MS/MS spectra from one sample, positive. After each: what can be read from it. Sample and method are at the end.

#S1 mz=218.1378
218.1387 100 C10H20NO4+ precursor
200.0917 51
86.0602 51 C4H8NO+ (C6H12O3 lost)
72.0811 50 C4H10N+ (C6H10O4 lost)
74.0603 47 C3H8NO+ (C7H12O3 lost)
154.0863 35 C8H12NO2+ (C2H8O2 lost)
101.0598 34 C5H9O2+ (C5H11NO2 lost)
84.0809 23 C5H10N+ (C5H10O4 lost)
182.1176 20 C10H16NO2+ (2 H2O lost)
126.0913 20 C7H12NO+ (C3H8O3 lost)
118.0863 19 C5H12NO2+ (C5H8O2 lost)
70.0654 19 C4H8N+ (C6H12O4 lost)
174.1029 17
112.0757 16 C6H10NO+ (C4H10O3 lost)
172.0972 12 C8H14NO3+ (C2H6O lost)
86.0966 12 C5H12N+ (C5H8O4 lost)
100.0758 12 C5H10NO+ (C5H10O3 lost)
130.0863 11 C6H12NO2+ (C4H8O2 lost)
55.0547 11 C4H7+ (C6H13NO4 lost)
87.0442 10 C4H7O2+ (C6H13NO2 lost)
172.1331 9 C9H18NO2+ (CH2O2 lost)
200.1279 9 C10H18NO3+ (H2O lost)
158.1177 9 C8H16NO2+ (C2H4O2 lost)
116.0707 9 C5H10NO2+ (C5H10O2 lost)
154.1226 8 C9H16NO+ (CH2O2 + H2O lost)
144.1019 8 C7H14NO2+ (C3H6O2 lost)
172.0425 7
173.1278 7
164.1128 7
85.0286 7 C4H5O2+ (C6H15NO2 lost)
138.0912 7 C8H12NO+ (C2H8O3 lost)
114.0549 7 C5H8NO2+ (C5H12O2 lost)
56.0500 7 C3H6N+ (C7H14O4 lost)
95.0604 6
98.0601 6 C5H8NO+ (C5H12O3 lost)
182.0812 6
Assignment: The ion is C10H20NO4+. Retention 0.4 min.

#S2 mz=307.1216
164.0819 100 C8H10N3O+ (C6H9NOS lost)
122.0713 46 C6H8N3+ (C8H11NO2S lost)
144.0477 41 C6H10NOS+ (C8H9N3O lost)
84.0809 17 C5H10N+
70.0654 11 C4H8N+
86.0966 9 C5H12N+
165.0857 8
130.0864 7 C6H12NO2+ (C8H7N3S lost)
72.0811 7 C4H10N+
173.1288 5
111.0443 5 C6H7O2+ (C8H12N4S lost)
116.0707 5 C5H10NO2+ (C9H9N3S lost)
156.0771 5 C6H10N3O2+ (C8H9NS lost)
114.0662 4 C4H8N3O+ (C10H11NOS lost)
86.0600 4 C4H8NO+
290.1216 4
262.0689 4
128.0706 4
110.0714 3
145.0507 3
60.0450 3
129.1019 3
174.0914 3
81.0337 3
127.0390 3
152.0707 2
84.0446 2
74.0603 2
126.0550 2
130.0499 2
88.0393 2
87.0443 2
132.1021 2
152.0568 2
55.0548 2
244.1184 2
Assignment: C14H19N4O2S+; most likely C14H19N4O2S as [M]+. No structure assigned. Retention 0.4 min.
Ranked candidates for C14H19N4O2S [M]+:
  0.16 CC(=O)Nc1nc(C)ncc1C[n+]1csc(CCO)c1C (in silico)
  0.08 CC(=O)OCCc1sc[n+](Cc2cnc(C)nc2N)c1C
  0.05 CC(=O)Nc1ccc(C[n+]2csc(CCO)c2C)c(N)n1
  0.71 something else

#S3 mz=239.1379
102.0914 100 C5H12NO+ (C7H7NO2 lost)
58.0656 63 C3H8N+ (C9H11NO3 lost)
239.1391 32 C12H19N2O3+ precursor
136.0757 22 C8H10NO+ (C4H9NO2 lost)
140.0342 16 C6H6NO3+ (C6H13N lost)
150.0551 15 C8H8NO2+ (C4H11NO lost)
72.0811 13 C4H10N+ (C8H9NO3 lost)
182.0812 13 C9H12NO3+ (C3H7N lost)
84.0809 10 C5H10N+ (C7H9NO3 lost)
165.0547 10 C9H9O3+ (C3H10N2 lost)
194.0814 9 C10H12NO3+ (C2H7N lost)
193.0971 7 C10H13N2O2+ (C2H6O lost)
176.0708 6 C10H10NO2+ (C2H9NO lost)
101.1073 6 C5H13N2+ (C7H6O3 lost)
224.0905 5
101.0598 5 C5H9O2+ (C7H10N2O lost)
103.0945 5
87.0441 5 C4H7O2+ (C8H12N2O lost)
222.0744 4
223.1079 4
139.0865 3
70.0655 3
55.0548 3
110.0601 3
222.1096 3
140.0704 3
223.1432 3
180.0655 3
221.0922 3
221.1272 3
152.0704 3
134.0600 3
178.0855 2
192.0878 2
121.0648 2
179.0566 2
Assignment: Tentative composition C12H19N2O3+. This scan alone may not settle the call. Retention 0.4 min.

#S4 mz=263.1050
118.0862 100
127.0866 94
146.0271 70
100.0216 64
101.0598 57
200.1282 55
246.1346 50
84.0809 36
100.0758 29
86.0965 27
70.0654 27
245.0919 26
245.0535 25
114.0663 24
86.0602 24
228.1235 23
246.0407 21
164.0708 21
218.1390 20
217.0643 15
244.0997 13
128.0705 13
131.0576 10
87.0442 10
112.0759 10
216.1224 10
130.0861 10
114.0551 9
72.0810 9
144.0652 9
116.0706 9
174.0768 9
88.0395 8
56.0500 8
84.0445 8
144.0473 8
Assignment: Losses from the precursor: C2H6O to 217.0643. Tentative formulas, best first: C10H19N2O4S+ (71% of fragment height). Top candidate: [M+H]+ of C10H18N2O4S. Assuming C10H19N2O4S+: fragment formulas: 217.0643 C8H13N2O3S+, 216.1224 C10H18NO4+, 200.1282 C10H18NO3+, 174.0768 C7H12NO4+, 164.0708 C9H10NO2+, 146.0271 C5H8NO2S+, 144.0652 C6H10NO3+, 144.0473 C6H10NOS+, 130.0861 C6H12NO2+, 128.0705 C6H10NO2+, 127.0866 C6H11N2O+, 118.0862 C5H12NO2+, 116.0706 C5H10NO2+, 114.0551 C5H8NO2+, 112.0759 C6H10NO+, 101.0598 C5H9O2+, 100.0758 C5H10NO+, 100.0216 C4H6NS+, 88.0395 C3H6NO2+, 87.0442 C4H7O2+, 86.0965 C5H12N+, 86.0602 C4H8NO+, 84.0809 C5H10N+, 84.0445 C4H6NO+, 72.0810 C4H10N+, 70.0654 C4H8N+, 56.0500 C3H6N+. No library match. Retention 0.4 min.

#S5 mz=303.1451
110.0713 100 C5H8N3+ (C10H11NO3 lost)
143.1180 17 C7H15N2O+ (C8H4N2O2 lost)
84.0809 17 C5H10N+
303.1459 16 C15H19N4O3+ precursor
86.0966 13 C5H12N+
72.0811 11 C4H10N+
116.0707 10 C5H10NO2+ (C10H9N3O lost)
70.0655 9 C4H8N+
285.1351 9 C15H17N4O2+ (H2O lost)
256.0749 8
156.0770 7 C6H10N3O2+ (C9H9NO lost)
114.0663 7 C4H8N3O+ (C11H11NO2 lost)
129.1022 6 C6H13N2O+ (C9H6N2O2 lost)
111.0747 5
130.0863 5 C6H12NO2+ (C9H7N3O lost)
257.1383 5 C14H17N4O+ (CH2O2 lost)
84.0445 4 C4H6NO+
138.0663 3
118.0862 3
158.0926 3
187.0714 3
83.0606 3
171.1128 3
133.0610 3
258.1237 3
102.0550 3
286.1338 3
100.0756 2
238.0660 2
141.0659 2
128.0709 2
175.1077 2
114.0550 2
124.0393 2
Assignment: [M+H]+ of C15H18N4O3; a weak lead is Histidinyl-Phenylalanine, NC(Cc1cnc[nH]1)C(=O)NC(Cc1ccccc1)C(=O)O or something close to it. Retention 0.4 min.
Ranked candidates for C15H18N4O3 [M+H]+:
  0.34 Histidinyl-Phenylalanine, NC(Cc1cnc[nH]1)C(=O)NC(Cc1ccccc1)C(=O)O
  0.05 Phe-his, NC(Cc1ccccc1)C(=O)NC(Cc1cnc[nH]1)C(=O)O
  0.61 something else

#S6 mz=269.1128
182.0811 100 C9H12NO3+ (C3H5NO2 lost)
152.0706 84 C8H10NO2+ (C4H7NO3 lost)
269.1136 83 C12H17N2O5+ precursor
60.0448 68 C2H6NO+
136.0757 67 C8H10NO+ (C4H7NO4 lost)
165.0546 58 C9H9O3+ (C3H8N2O2 lost)
84.0809 50 C5H10N+ (C7H7NO5 lost)
70.0655 42 C4H8N+ (C8H9NO5 lost)
223.1075 38 C11H15N2O3+ (CH2O2 lost)
252.0851 30
110.0713 27
127.0865 26 C6H11N2O+ (C6H6O4 lost)
108.0444 26 C6H6NO+ (C6H11NO4 lost)
116.0706 25 C5H10NO2+ (C7H7NO3 lost)
224.0907 24 C11H14NO4+ (CH3NO lost)
224.0561 24 C10H10NO5+ (C2H7N lost)
251.1031 23 C12H15N2O4+ (H2O lost)
87.0442 22 C4H7O2+ (C8H10N2O3 lost)
169.0972 21 C8H13N2O2+ (C4H4O3 lost)
72.0811 20 C4H10N+ (C8H7NO5 lost)
253.1554 19
152.0569 19
101.0597 19 C5H9O2+ (C7H8N2O3 lost)
134.0600 18 C8H8NO+ (C4H9NO4 lost)
211.1448 17
120.0806 17 C8H10N+ (C4H7NO5 lost)
151.0867 16 C8H11N2O+ (C4H6O4 lost)
180.0653 16 C9H10NO3+ (C3H7NO2 lost)
86.0965 16 C5H12N+ (C7H5NO5 lost)
155.0812 16 C7H11N2O2+ (C5H6O3 lost)
114.0662 15
160.0760 15 C10H10NO+ (C2H7NO4 lost)
195.0764 14 C9H11N2O3+ (C3H6O2 lost)
234.0762 13 C12H12NO4+ (H2O + NH3 lost)
136.0619 13
178.0866 13 C10H12NO2+ (C2H5NO3 lost)
Assignment: [M+H]+ of C12H16N2O5; probably Ser-Tyr, NC(CO)C(=O)NC(Cc1ccc(O)cc1)C(=O)O or a near isomer. Retention 0.5 min.
Ranked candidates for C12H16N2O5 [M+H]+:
  0.87 Ser-Tyr, NC(CO)C(=O)NC(Cc1ccc(O)cc1)C(=O)O
  0.13 something else

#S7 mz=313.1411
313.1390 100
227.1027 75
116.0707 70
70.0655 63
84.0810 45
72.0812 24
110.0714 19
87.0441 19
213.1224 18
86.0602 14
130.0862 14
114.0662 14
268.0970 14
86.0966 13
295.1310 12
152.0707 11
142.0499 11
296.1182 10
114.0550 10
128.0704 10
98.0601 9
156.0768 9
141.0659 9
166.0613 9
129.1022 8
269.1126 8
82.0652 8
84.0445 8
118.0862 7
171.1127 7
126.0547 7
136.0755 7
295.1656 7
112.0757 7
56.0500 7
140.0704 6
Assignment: Losses from the precursor: H2O to 295.1310. Low-mass fragments fit 156.0768 C6H10N3O2+, 152.0707 C8H10NO2+, 142.0499 C6H8NO3+, 141.0659 C6H9N2O2+, 129.1022 C6H13N2O+, 118.0862 C5H12NO2+, 116.0707 C5H10NO2+, 114.0662 C4H8N3O+, 114.0550 C5H8NO2+, 112.0757 C6H10NO+, 98.0601 C5H8NO+, 87.0441 C4H7O2+, 86.0966 C5H12N+, 86.0602 C4H8NO+, 84.0810 C5H10N+, 84.0445 C4H6NO+, 82.0652 C5H8N+, 72.0812 C4H10N+, 70.0655 C4H8N+, 56.0500 C3H6N+. No formula scored well. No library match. Retention 0.5 min.

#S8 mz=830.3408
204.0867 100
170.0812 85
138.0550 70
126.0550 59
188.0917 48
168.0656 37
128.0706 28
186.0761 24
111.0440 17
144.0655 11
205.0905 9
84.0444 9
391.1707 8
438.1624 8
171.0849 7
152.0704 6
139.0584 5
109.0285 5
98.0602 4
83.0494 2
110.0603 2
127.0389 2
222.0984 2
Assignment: Low-mass fragments fit 168.0656 C8H10NO3+, 144.0655 C6H10NO3+, 138.0550 C7H8NO2+, 84.0444 C4H6NO+. No formula scored well. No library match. Retention 0.5 min.

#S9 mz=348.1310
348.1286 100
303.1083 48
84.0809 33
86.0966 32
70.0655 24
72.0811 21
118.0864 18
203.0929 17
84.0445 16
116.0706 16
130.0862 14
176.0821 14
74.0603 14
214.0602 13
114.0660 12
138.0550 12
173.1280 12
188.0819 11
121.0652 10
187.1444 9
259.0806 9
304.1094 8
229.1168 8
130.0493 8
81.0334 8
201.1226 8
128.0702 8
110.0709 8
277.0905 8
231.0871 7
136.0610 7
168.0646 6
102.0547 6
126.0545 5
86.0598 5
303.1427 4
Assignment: Low-mass fragments fit 138.0550 C7H8NO2+, 130.0493 C5H8NO3+, 121.0652 C8H9O+, 118.0864 C5H12NO2+, 116.0706 C5H10NO2+, 114.0660 C4H8N3O+, 110.0709 C5H8N3+, 102.0547 C4H8NO2+, 86.0966 C5H12N+, 86.0598 C4H8NO+, 84.0809 C5H10N+, 84.0445 C4H6NO+, 74.0603 C3H8NO+, 72.0811 C4H10N+, 70.0655 C4H8N+. No formula scored well. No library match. Retention 0.5 min.

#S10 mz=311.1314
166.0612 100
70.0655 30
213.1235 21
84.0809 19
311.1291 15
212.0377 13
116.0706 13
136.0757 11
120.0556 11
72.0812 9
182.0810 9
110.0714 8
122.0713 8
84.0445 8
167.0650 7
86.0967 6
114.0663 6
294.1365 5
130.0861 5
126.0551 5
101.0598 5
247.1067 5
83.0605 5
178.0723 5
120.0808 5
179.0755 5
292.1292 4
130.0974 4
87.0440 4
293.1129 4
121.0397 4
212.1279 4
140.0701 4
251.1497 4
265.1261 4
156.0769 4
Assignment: Low-mass fragments fit 126.0551 C6H8NO2+, 122.0713 C6H8N3+, 120.0556 C6H6N3+, 116.0706 C5H10NO2+, 101.0598 C5H9O2+, 86.0967 C5H12N+, 84.0809 C5H10N+, 84.0445 C4H6NO+, 83.0605 C4H7N2+, 72.0812 C4H10N+, 70.0655 C4H8N+. No formula scored well. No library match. Retention 0.5 min.

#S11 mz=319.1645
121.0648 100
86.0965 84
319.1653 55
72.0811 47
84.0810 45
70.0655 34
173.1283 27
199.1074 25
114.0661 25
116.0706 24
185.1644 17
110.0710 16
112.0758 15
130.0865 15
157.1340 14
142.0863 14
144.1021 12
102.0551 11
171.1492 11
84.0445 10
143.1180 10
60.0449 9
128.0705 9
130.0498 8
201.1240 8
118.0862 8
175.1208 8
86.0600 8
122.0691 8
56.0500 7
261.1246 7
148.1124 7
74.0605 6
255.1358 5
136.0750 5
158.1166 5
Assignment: Tentative formulas, best first: C17H23N2O4+ (91% of fragment height). Assuming C17H23N2O4+: assigned ions: 261.1246 C14H17N2O3+, 201.1240 C9H17N2O3+, 199.1074 C9H15N2O3+, 173.1283 C8H17N2O2+, 171.1492 C9H19N2O+, 158.1166 C8H16NO2+, 157.1340 C8H17N2O+, 148.1124 C10H14N+, 144.1021 C7H14NO2+, 143.1180 C7H15N2O+, 142.0863 C7H12NO2+, 136.0750 C8H10NO+, 130.0865 C6H12NO2+, 130.0498 C5H8NO3+, 128.0705 C6H10NO2+, 121.0648 C8H9O+, 118.0862 C5H12NO2+, 116.0706 C5H10NO2+, 112.0758 C6H10NO+, 102.0551 C4H8NO2+, 86.0965 C5H12N+, 86.0600 C4H8NO+, 84.0810 C5H10N+, 84.0445 C4H6NO+, 74.0605 C3H8NO+, 72.0811 C4H10N+, 70.0655 C4H8N+, 60.0449 C2H6NO+, 56.0500 C3H6N+. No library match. Retention 0.5 min.

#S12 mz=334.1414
217.0644 100
100.0216 81
118.0863 67 C5H12NO2+
334.1419 67 C16H20N3O5+ precursor
199.0535 63
84.0809 35 C5H10N+
101.0599 28 C5H9O2+
86.0965 26 C5H12N+
90.0550 24 C3H8NO2+
114.0663 20 C4H8N3O+
70.0655 19 C4H8N+
72.0810 19 C4H10N+
116.0708 17 C5H10NO2+
173.1288 16
100.0756 15 C5H10NO+
316.1343 14
157.0432 14
154.0322 12
182.0276 11
124.0395 11 C6H6NO2+
130.0858 10 C6H12NO2+
146.0274 10
218.0671 10
201.1237 10
213.1228 9 C10H17N2O3+ (C6H3NO2 lost)
110.0713 9 C5H8N3+
187.1441 7
158.1049 7
84.0444 6 C4H6NO+
172.0426 6
171.0587 6
189.0693 5 C15H9+ (CH11N3O5 lost)
126.0549 5 C6H8NO2+
128.0704 5 C6H10NO2+
129.1024 5 C6H13N2O+
88.0394 5 C3H6NO2+
Assignment: Tentative composition C16H20N3O5+. This scan alone may not settle the call. Retention 0.5 min.

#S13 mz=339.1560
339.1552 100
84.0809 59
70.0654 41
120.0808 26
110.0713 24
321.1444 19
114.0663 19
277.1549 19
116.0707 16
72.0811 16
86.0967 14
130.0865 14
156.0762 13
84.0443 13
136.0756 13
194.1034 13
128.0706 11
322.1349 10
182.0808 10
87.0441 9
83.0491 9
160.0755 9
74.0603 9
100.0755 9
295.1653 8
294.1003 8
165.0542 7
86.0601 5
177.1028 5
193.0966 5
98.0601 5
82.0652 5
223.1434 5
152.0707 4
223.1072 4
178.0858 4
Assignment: Losses from the precursor: CO2 to 295.1653. Tentative formulas, best first: C17H19N6O2+ (91% of fragment height). Top candidate: [M+H]+ of C17H18N6O2. Assuming C17H19N6O2+: peaks explained: 321.1444 C17H17N6O+, 295.1653 C16H19N6+, 194.1034 C8H12N5O+, 193.0966 C10H13N2O2+, 178.0858 C10H12NO2+, 177.1028 C10H13N2O+, 160.0755 C10H10NO+, 156.0762 C6H10N3O2+, 152.0707 C8H10NO2+, 136.0756 C8H10NO+, 130.0865 C6H12NO2+, 128.0706 C6H10NO2+, 120.0808 C8H10N+, 116.0707 C5H10NO2+, 114.0663 C4H8N3O+, 110.0713 C5H8N3+, 100.0755 C5H10NO+, 98.0601 C5H8NO+, 87.0441 C4H7O2+, 86.0967 C5H12N+, 86.0601 C4H8NO+, 84.0809 C5H10N+, 84.0443 C4H6NO+, 83.0491 C5H7O+, 82.0652 C5H8N+, 74.0603 C3H8NO+, 72.0811 C4H10N+, 70.0654 C4H8N+. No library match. Retention 0.5 min.

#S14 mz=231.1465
114.0662 100 C4H8N3O+ (C5H11NO2 lost)
231.1461 18 C9H19N4O3+ precursor
126.0913 17 C7H12NO+ (C2H7N3O2 lost)
84.0809 8 C5H10N+ (C4H9N3O3 lost)
189.1234 5 C8H17N2O3+ (CH2N2 lost)
128.1069 5 C7H14NO+ (C2H5N3O2 lost)
115.0697 5
118.0862 4 C5H12NO2+ (C4H7N3O lost)
86.0965 4 C5H12N+ (C4H7N3O3 lost)
72.0811 3
70.0654 2
Assignment: Tentative composition C9H19N4O3+. This spectrum alone may not be enough to confirm it. Retention 0.5 min.
Ranked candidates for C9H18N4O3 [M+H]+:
  0.19 CC(C)C(NC(=O)CN(C)C(=N)N)C(=O)O
  0.05 CC(NC(=N)N)C(=O)NC(C(=O)O)C(C)C (in silico)
  0.76 something else

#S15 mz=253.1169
253.1174 100 C12H17N2O4+ precursor
120.0807 32 C8H10N+ (C4H7NO4 lost)
236.0664 31
58.0657 30 C3H8N+ (C9H9NO4 lost)
84.0809 26 C5H10N+ (C7H7NO4 lost)
72.0811 23 C4H10N+ (C8H7NO4 lost)
165.1000 19
101.1073 18 C5H13N2+ (C7H4O4 lost)
164.0705 16 C9H10NO2+ (C3H7NO2 lost)
190.0857 16 C11H12NO2+ (CH5NO2 lost)
153.0549 15 C8H9O3+ (C4H8N2O lost)
70.0654 14 C4H8N+ (C8H9NO4 lost)
87.0441 14 C4H7O2+ (C8H10N2O2 lost)
138.0187 13 C6H4NO3+ (C6H13NO lost)
104.1070 12
234.1250 12
149.0600 11 C9H9O2+ (C3H8N2O2 lost)
60.0813 11 C3H10N+ (C9H7NO4 lost)
236.0914 11 C12H14NO4+ (NH3 lost)
101.0598 11 C5H9O2+ (C7H8N2O2 lost)
195.0647 10 C10H11O4+ (C2H6N2 lost)
153.1021 10 C8H13N2O+ (C4H4O3 lost)
236.1255 9
86.0965 9 C5H12N+ (C7H5NO4 lost)
152.0706 9 C8H10NO2+ (C4H7NO2 lost)
136.0762 8 C8H10NO+ (C4H7NO3 lost)
167.0815 8 C8H11N2O2+ (C4H6O2 lost)
166.0856 8 C9H12NO2+ (C3H5NO2 lost)
182.0805 7 C9H12NO3+ (C3H5NO lost)
114.0663 7
165.0543 7 C9H9O3+ (C3H8N2O lost)
176.0706 6 C10H10NO2+ (C2H7NO2 lost)
55.0547 6 C4H7+ (C8H10N2O4 lost)
110.0714 6
116.0706 6 C5H10NO2+ (C7H7NO2 lost)
137.0461 6
Assignment: C12H17N2O4+; most likely C12H16N2O4 as [M+H]+. No structure assigned. This scan alone may not settle the call. Retention 0.5 min.

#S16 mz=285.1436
98.0601 100 C5H8NO+ (C8H13NO4 lost)
285.1451 86 C13H21N2O5+ precursor
70.0654 75 C4H8N+
84.0809 63 C5H10N+
116.0706 61 C5H10NO2+ (C8H11NO3 lost)
72.0811 40 C4H10N+
197.0557 33 C8H9N2O4+ (C5H12O lost)
168.0654 30 C8H10NO3+ (C5H11NO2 lost)
118.0862 25 C5H12NO2+ (C8H9NO3 lost)
235.1080 25 C12H15N2O3+ (CH6O2 lost)
176.0704 25 C10H10NO2+ (C3H11NO3 lost)
208.0604 24 C10H10NO4+ (C3H11NO lost)
140.0708 23 C7H10NO2+ (C6H11NO3 lost)
86.0964 22 C5H12N+ (C8H9NO5 lost)
110.0714 21
96.0807 20 C6H10N+ (C7H11NO5 lost)
180.0651 20 C9H10NO3+ (C4H11NO2 lost)
239.1021 19 C11H15N2O4+ (C2H6O lost)
112.0758 17 C6H10NO+ (C7H11NO4 lost)
142.0861 17 C7H12NO2+ (C6H9NO3 lost)
210.0877 16 C11H14O4+•
130.0861 16 C6H12NO2+ (C7H9NO3 lost)
114.0664 16
138.0550 15 C7H8NO2+ (C6H13NO3 lost)
113.1073 15 C6H13N2+ (C7H8O5 lost)
250.0699 15
142.0500 15 C6H8NO3+ (C7H13NO2 lost)
156.0764 14
101.0596 14 C5H9O2+ (C8H12N2O3 lost)
267.1339 14 C13H19N2O4+ (H2O lost)
152.0705 13 C8H10NO2+ (C5H11NO3 lost)
203.0815 12 C11H11N2O2+ (C2H10O3 lost)
84.0446 11 C4H6NO+
218.0815 11 C12H12NO3+ (CH9NO2 lost)
150.0553 11 C8H8NO2+ (C5H13NO3 lost)
225.0870 11 C10H13N2O4+ (C3H8O lost)
Assignment: Tentative composition C13H21N2O5+. This scan alone may not settle the call. Retention 0.5 min.

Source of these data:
Organism or sample type: Mus musculus
Acquired on: Q Exactive
Study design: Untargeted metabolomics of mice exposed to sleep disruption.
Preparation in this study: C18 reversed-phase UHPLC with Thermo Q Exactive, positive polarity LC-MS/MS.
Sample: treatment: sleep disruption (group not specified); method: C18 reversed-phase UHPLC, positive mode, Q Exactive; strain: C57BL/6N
Study: ONR MouseStudy
Tags: Sleep disruption
Repository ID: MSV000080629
